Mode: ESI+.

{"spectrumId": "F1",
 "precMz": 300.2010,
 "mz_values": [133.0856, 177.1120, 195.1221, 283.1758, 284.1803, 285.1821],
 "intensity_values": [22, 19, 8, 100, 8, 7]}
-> Likely Hexaethylene glycol, OCCOCCOCCOCCOCCOCCO or a close isomer (C12H26O7, [M+NH4]+). Class: Organooxygen compounds. Elutes at 2.6 min.
Chance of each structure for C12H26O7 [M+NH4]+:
- 48% Hexaethylene glycol, OCCOCCOCCOCCOCCOCCO
- 52% other
Assigned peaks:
- 283.1758 C12H27O7+
- 195.1221 C8H19O5+
- 133.0856 C6H13O3+

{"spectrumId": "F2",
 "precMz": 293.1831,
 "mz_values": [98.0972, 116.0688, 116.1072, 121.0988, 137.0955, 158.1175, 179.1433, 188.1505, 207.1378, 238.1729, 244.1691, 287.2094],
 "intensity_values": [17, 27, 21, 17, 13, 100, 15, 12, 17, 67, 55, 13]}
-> By mass alone: 116.0688 C5H10NO2+, 98.0972 C6H12N+. Elutes at 3.1 min.

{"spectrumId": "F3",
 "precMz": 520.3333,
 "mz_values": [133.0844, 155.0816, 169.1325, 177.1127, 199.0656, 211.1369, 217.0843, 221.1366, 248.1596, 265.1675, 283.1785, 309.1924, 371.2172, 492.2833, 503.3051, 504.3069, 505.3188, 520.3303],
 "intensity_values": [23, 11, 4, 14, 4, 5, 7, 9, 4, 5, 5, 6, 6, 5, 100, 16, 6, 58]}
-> Likely undecaethylene glycol, OCCOCCOCCOCCOCCOCCOCCOCCOCCOCCOCCO (C22H46O12, [M+NH4]+). Class: Organooxygen compounds. Elutes at 3.6 min.
Chance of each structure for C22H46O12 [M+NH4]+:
- 81% undecaethylene glycol, OCCOCCOCCOCCOCCOCCOCCOCCOCCOCCOCCO
- 19% other
Assigned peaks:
- 520.3303 precursor
- 503.3051 C22H47O12+
- 221.1366 C10H21O5+ (piece *CCOCCOCCOCCOCCO)
- 217.0843 C13H13O3+
- 177.1127 C8H17O4+ (piece *CCOCCOCCOCCO)
- 133.0844 C6H13O3+ (piece *CCOCCOCCO)

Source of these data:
Source: Homo sapiens
Acquired on: maXis
Sample metadata: extract: ethyl acetate:methanol:water 2:2:1; material: lung tissue; clinical group: cystic fibrosis
Project: Cystic Fibrosis Human lung tissue
